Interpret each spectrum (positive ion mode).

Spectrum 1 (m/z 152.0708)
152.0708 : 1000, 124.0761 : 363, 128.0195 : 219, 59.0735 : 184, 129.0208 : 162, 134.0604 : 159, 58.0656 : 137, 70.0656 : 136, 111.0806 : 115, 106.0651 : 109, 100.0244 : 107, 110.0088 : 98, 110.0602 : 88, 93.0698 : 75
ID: Ion formula C8H10NO2+; adduct and structure open. RT = 1.6 min

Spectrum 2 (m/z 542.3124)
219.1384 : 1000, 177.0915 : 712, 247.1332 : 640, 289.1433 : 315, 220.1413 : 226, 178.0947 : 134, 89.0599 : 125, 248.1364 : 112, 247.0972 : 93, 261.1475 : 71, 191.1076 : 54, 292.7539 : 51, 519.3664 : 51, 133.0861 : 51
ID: Low-mass fragments fit 133.0861 C6H13O3+, 89.0599 C4H9O2+. RT = 6.8 min

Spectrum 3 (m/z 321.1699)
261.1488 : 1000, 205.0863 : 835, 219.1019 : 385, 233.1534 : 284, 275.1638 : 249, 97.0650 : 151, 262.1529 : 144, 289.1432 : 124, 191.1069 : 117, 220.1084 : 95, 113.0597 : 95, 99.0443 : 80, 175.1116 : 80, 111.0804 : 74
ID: Ion C18H25O5+, likely [M+H]+ of C18H24O5; structure open. Estimated probability 0.90. RT = 5.3 min.
Peak formulas, by exact mass: 97.0650 = C6H9O+; 99.0443 = C5H7O2+; 111.0804 = C7H11O+; 113.0597 = C6H9O2+; 175.1116 = C12H15O+; 191.1069 = C12H15O2+; 205.0863 = C12H13O3+; 219.1019 = C13H15O3+; 233.1534 = C15H21O2+ loss of C3H4O3; 261.1488 = C16H21O3+ loss of C2H4O2; 275.1638 = C17H23O3+ loss of CH2O2; 289.1432 = C17H21O4+ loss of CH4O

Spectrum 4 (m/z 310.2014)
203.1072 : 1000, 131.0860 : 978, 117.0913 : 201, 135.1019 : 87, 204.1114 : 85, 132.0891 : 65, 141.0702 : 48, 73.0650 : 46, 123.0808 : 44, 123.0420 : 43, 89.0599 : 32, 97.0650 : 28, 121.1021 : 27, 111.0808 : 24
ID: Ion C17H28NO4+, likely [M+NH4]+ of C17H24O4; structure open. Estimated probability 0.97. RT = 5.2 min.
Peak formulas, by exact mass: 73.0650 = C4H9O+; 117.0913 = C6H13O2+; 131.0860 = C10H11+; 135.1019 = C6H15O3+; 141.0702 = C11H9+

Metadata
Organism: Homo sapiens
Instrument: Q Exactive
Preparation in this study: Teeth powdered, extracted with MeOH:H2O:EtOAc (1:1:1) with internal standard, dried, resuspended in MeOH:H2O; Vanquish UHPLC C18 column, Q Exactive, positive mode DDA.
Treatment: peroxymonosulfate bleaching
Material: tooth crown (enamel and dentin)
Method: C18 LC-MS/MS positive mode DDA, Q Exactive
Study: phase 3 300 human teeth samples
MassIVE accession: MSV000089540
